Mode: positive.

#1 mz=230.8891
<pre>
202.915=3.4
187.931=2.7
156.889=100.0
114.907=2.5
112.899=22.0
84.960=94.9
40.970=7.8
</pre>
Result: Likely inorganic or metal-containing ion.

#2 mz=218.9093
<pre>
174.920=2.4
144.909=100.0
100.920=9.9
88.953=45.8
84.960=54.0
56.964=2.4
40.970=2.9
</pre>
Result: Likely inorganic or metal-containing ion.

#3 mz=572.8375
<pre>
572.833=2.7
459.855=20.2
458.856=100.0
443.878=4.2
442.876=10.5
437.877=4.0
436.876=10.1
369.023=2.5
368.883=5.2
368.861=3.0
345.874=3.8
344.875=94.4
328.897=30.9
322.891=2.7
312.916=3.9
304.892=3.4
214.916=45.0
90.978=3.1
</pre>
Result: Likely inorganic or metal-containing ion.

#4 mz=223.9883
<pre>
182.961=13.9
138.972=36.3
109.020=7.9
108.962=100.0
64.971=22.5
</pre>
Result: Likely inorganic or metal-containing ion.

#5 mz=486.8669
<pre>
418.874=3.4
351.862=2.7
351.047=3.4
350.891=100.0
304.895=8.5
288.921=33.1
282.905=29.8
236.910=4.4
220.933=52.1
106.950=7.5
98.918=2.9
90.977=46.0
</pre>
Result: Likely inorganic or metal-containing ion.

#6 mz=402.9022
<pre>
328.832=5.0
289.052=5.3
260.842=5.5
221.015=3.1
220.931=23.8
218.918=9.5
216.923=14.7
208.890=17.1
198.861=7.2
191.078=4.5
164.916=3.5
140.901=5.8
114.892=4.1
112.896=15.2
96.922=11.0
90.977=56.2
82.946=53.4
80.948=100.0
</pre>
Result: Likely inorganic or metal-containing ion.

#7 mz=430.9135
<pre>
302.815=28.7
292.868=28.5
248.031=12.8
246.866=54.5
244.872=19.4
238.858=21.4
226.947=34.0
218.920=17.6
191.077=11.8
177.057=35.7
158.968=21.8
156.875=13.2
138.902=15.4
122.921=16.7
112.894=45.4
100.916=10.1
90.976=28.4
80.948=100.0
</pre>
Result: Likely inorganic or metal-containing ion.

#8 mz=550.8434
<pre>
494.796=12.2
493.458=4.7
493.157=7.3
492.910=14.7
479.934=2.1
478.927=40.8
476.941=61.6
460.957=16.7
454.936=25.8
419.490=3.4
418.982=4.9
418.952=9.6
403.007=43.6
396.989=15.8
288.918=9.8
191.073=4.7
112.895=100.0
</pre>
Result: Likely inorganic or metal-containing ion.

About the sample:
Species: Homo sapiens
Instrument: 6545 Q-TOF LC/MS
Study: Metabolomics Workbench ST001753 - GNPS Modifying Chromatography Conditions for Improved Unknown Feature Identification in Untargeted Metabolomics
Tags: GNPS
